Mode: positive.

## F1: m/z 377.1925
**dominant, >30%** 123.0439 [C7H7O2+],151.0725 [C7H12NaO2+],165.0889 [C8H14NaO2+],195.0987 [C9H16NaO3+]
**intermediate, 10-30%** 163.0747 [C10H11O2+],181.0856 [C10H13O3+],197.0806 [C10H13O4+]
**minor, <10%** 124.0473,125.0597,135.0801,137.0595 [C8H9O2+],137.0959,139.0751,152.0774,166.0939,177.0887 [C9H14NaO2+],183.0990,196.1022,207.0986,213.1091 [C9H18NaO4+],273.1093 [C14H18NaO4+],377.1931 [C19H30NaO6+ (precursor)]
Call: Best ion formula, uncertain: C19H30NaO6+. This ion alone may not settle the call. It comes off at 4.1 min.

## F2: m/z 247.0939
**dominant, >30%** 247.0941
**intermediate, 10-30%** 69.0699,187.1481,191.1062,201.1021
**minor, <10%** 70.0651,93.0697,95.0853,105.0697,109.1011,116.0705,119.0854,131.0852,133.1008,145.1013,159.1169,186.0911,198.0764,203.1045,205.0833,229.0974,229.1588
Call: Mass differences fit C2H2O to 205.0833, CO2 to 203.1045. By mass alone: 145.1013 C11H13+, 133.1008 C10H13+, 131.0852 C10H11+, 119.0854 C9H11+, 116.0705 C5H10NO2+, 109.1011 C8H13+, 105.0697 C8H9+, 95.0853 C7H11+, 93.0697 C7H9+, 70.0651 C4H8N+, 69.0699 C5H9+. Commonly read as 70.0651 (proline immonium), though other structures fit. It comes off at 4.0 min.

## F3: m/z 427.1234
**dominant, >30%** 125.0595 [C7H9O2+],139.0751 [C8H11O2+],181.0856 [C10H13O3+]
**intermediate, 10-30%** 57.0337 [C3H5O+],153.0543 [C8H9O3+],163.0750 [C10H11O2+],247.0453 [C10H15O3S2+]
**minor, <10%** 83.0490,93.0697 [C7H9+],97.0646 [C6H9O+],107.0488,111.0802,121.0646 [C8H9O+],124.0518,126.0628,135.0803 [C9H11O+],140.0785,145.0138,164.0807,165.0908,182.0922,186.9879
Call: Best ion formula, uncertain: C20H27O6S2+. This ion alone may not settle the call. It comes off at 4.1 min.

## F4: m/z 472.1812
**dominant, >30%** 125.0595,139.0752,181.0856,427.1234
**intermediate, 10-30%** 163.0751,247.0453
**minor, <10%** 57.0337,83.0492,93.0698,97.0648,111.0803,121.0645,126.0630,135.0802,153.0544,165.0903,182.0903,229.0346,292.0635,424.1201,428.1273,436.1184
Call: Mass differences fit C2H7N to 427.1234. Ranked ion formulas (unconfirmed): C21H30NO11+ 0.78. Assuming C21H30NO11+: fragments: 427.1234 C19H23O11+, 247.0453 C9H11O8+, 181.0856 C10H13O3+, 163.0751 C10H11O2+, 153.0544 C8H9O3+, 139.0752 C8H11O2+, 135.0802 C9H11O+, 125.0595 C7H9O2+, 121.0645 C8H9O+, 93.0698 C7H9+, 57.0337 C3H5O+. It comes off at 4.1 min.

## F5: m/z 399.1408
**dominant, >30%** 203.0676 [C10H12NaO3+],219.0624 [C10H12NaO4+],399.1405 [C20H24NaO7+ (precursor)]
**minor, <10%** 125.0596 [C7H9O2+],139.0750,151.0725 [C7H12NaO2+],163.0748,165.0882 [C8H14NaO2+],173.1072,181.0858,183.0991,195.0984,204.0710,217.0976,220.0655,221.0780 [C10H14NaO4+],244.0933,260.0892,337.1591,352.1535,359.1559,381.1778
Call: Likely formula C20H24O7 ([M+Na]+, ion C20H24NaO7+). It comes off at 4.1 min.

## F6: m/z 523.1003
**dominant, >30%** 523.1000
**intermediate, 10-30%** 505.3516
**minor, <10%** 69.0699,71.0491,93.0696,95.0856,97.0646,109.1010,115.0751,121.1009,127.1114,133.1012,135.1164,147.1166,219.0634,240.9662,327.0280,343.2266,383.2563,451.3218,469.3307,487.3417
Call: By mass alone: 147.1166 C11H15+, 135.1164 C10H15+, 133.1012 C10H13+, 127.1114 C8H15O+, 121.1009 C9H13+, 115.0751 C6H11O2+, 109.1010 C8H13+, 97.0646 C6H9O+, 95.0856 C7H11+, 93.0696 C7H9+, 71.0491 C4H7O+, 69.0699 C5H9+. It comes off at 4.0 min.

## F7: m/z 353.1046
**dominant, >30%** 125.0231 [C6H5O3+],157.0493 [C7H9O4+],197.0628 [C10H13O2S+]
**intermediate, 10-30%** 97.0283 [C5H5O2+],111.0439 [C6H7O2+],125.0594 [C7H9O2+],137.0595 [C8H9O2+],139.0753 [C8H11O2+],143.0158 [C6H7O2S+],150.0911,151.0574 [C9H11S+],163.0750 [C10H11O2+],171.0107 [C7H7O3S+],173.0263 [C7H9O3S+],179.0525 [C10H11OS+],181.0855 [C10H13O3+],243.0680 [C11H15O4S+],272.0667 [C15H12O5+•],353.1049 [C17H21O6S+ (precursor)]
**minor, <10%** 123.0438 [C7H7O2+],141.0004 [C6H5O2S+],149.0596 [C9H9O2+]
Call: Best ion formula, uncertain: C17H21O6S+. It comes off at 4.1 min.

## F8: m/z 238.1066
**dominant, >30%** 138.0547 [C7H8NO2+],197.0805 [C10H13O4+ (loss of C2H3N)],198.1121,238.1070 [C12H16NO4+ (precursor)]
**intermediate, 10-30%** 137.0595 [C8H9O2+],153.0907 [C9H13O2+ (loss of C3H3NO2)]
**minor, <10%** 55.0545 [C4H7+],81.0698 [C6H9+],83.0490,101.0596 [C5H9O2+],109.0646 [C7H9O+],125.0231 [C6H5O3+],125.0595,139.0388,139.0750,142.0496,150.0911 [C9H12NO+ (loss of C3H4O3)],178.0858 [C10H12NO2+ (loss of C2H4O2)],180.1015,181.0855 [C10H13O3+ (loss of C2H3NO)],196.1330,198.0829
Call: Likely formula C12H16NO4 ([M]+, ion C12H16NO4+). It comes off at 4.1 min.
Candidates for C12H16NO4 [M]+, with the chance of each: COC(=O)c1ccc[n+](CCCCC(=O)O)c1 (in silico): 12% | not listed: 88%

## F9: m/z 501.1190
**dominant, >30%** 269.0239,272.0801,460.1631
**intermediate, 10-30%** 123.0440 [C7H7O2+],257.0240,290.0910
**minor, <10%** 57.0336,125.0596 [C7H9O2+],135.0799,139.0740,151.0731,163.0747 [C10H11O2+],179.0701 [C10H11O3+],181.0858,254.0693,270.0262,283.0400,295.0958 [C18H15O4+],423.0856 [C26H15O6+ (loss of C2H6O3)],447.0845 [C28H15O6+ (loss of 3 H2O)],461.1675,478.1745
Call: Best ion formula, uncertain: C28H21O9+. May be an in-source fragment. It comes off at 4.0 min.

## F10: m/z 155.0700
**dominant, >30%** 155.0699 [C8H11O3+ (precursor)]
**intermediate, 10-30%** 81.0698 [C6H9+ (loss of C2H2O3)],109.0283 [C6H5O2+ (loss of C2H6O)],109.1010,127.0388 [C6H7O3+ (loss of C2H4)],137.0231,137.0595 [C8H9O2+ (loss of H2O)]
**minor, <10%** 55.0545 [C4H7+],58.0653,67.0542 [C5H7+ (loss of C3H4O3)],69.0698 [C5H9+ (loss of C3H2O3)],71.0491 [C4H7O+ (loss of C4H4O2)],72.9370,83.0854 [C6H11+ (loss of C2O3)],85.0647 [C5H9O+ (loss of C3H2O2)],95.0490 [C6H7O+ (loss of C2H4O2)],95.0854,109.0646 [C7H9O+ (loss of CH2O2)],112.0392,113.9635,131.9740,137.0958
Call: Likely formula C8H10O3 ([M+H]+, ion C8H11O3+). It comes off at 4.1 min.

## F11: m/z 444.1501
**dominant, >30%** 125.0595 [C7H9O2+],139.0751 [C8H11O2+],181.0856 [C10H13O3+]
**intermediate, 10-30%** 57.0337 [C3H5O+],163.0751 [C10H11O2+],247.0453 [C10H15O3S2+],427.1231 [C20H27O6S2+ (loss of NH3)]
**minor, <10%** 83.0491,93.0698 [C7H9+],97.0647,111.0803,121.0647 [C8H9O+],126.0629,135.0802 [C9H11O+],153.0543 [C8H9O3+],153.0907 [C9H13O2+],164.0805,165.0907,182.0908,283.1684,397.1064,425.2668
Call: Best ion formula, uncertain: C20H30NO6S2+. This ion alone may not settle the call. It comes off at 4.1 min.

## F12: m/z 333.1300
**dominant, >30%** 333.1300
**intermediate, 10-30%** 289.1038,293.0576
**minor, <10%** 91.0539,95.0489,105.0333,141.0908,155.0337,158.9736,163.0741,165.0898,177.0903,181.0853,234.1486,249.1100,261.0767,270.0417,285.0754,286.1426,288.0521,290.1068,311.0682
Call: Best ion formula, uncertain: C16H22NaO6+. This scan alone may not settle the call. It comes off at 4.0 min.

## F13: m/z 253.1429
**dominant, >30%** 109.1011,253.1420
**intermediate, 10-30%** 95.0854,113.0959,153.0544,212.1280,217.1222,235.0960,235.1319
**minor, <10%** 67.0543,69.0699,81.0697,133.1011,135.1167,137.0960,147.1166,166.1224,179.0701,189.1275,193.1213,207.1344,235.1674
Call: Mass differences fit H2O to 235.1319, 2 H2O to 217.1222, C2H4O2 to 193.1213, CH2O2 + H2O to 189.1275. By mass alone: 153.0544 C8H9O3+, 147.1166 C11H15+, 137.0960 C9H13O+, 135.1167 C10H15+, 133.1011 C10H13+, 113.0959 C7H13O+, 109.1011 C8H13+, 95.0854 C7H11+, 81.0697 C6H9+, 69.0699 C5H9+, 67.0543 C5H7+. It comes off at 4.1 min.

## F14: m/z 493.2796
**dominant, >30%** 85.0647 [C5H9O+],113.0596 [C6H9O2+],237.1634 [C18H21+],269.1500,279.1741,309.1847,315.1586 [C19H23O4+],345.2056 [C21H29O4+],439.2470 [C27H35O5+ (loss of 3 H2O)],457.2574 [C27H37O6+ (loss of 2 H2O)],475.2681 [C27H39O7+ (loss of H2O)],493.2786 [C27H41O8+ (precursor)]
**intermediate, 10-30%** 67.0543 [C5H7+],131.0853 [C10H11+],207.1169 [C16H15+],223.1445,241.1545,267.1377 [C18H19O2+],285.1484 [C18H21O3+],287.1631 [C18H23O3+],297.1847 [C20H25O2+],421.2365 [C27H33O4+ (loss of H8O4)]
Call: Likely formula C27H40O8 ([M+H]+, ion C27H41O8+). Likely class: Steroids and steroid derivatives. It comes off at 4.0 min.

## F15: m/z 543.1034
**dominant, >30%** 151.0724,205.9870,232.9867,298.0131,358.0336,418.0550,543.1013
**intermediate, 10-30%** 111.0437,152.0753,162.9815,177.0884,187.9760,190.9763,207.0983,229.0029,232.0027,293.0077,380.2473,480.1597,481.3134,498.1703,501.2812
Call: By mass alone: 111.0437 C6H7O2+. It comes off at 4.1 min.

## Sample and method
Organism: Alternaria
Acquired on: Q Exactive
Study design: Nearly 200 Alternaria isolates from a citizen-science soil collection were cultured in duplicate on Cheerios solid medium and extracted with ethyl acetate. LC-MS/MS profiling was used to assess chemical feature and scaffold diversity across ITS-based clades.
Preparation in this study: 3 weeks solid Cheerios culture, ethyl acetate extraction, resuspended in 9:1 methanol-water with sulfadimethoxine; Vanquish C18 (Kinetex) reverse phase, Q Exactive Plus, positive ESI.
Material: fungal culture extract
Extract: ethyl acetate
Time: 3 weeks
Method: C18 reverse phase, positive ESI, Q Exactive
Study: Chemical and Genetic Fungal Diversity
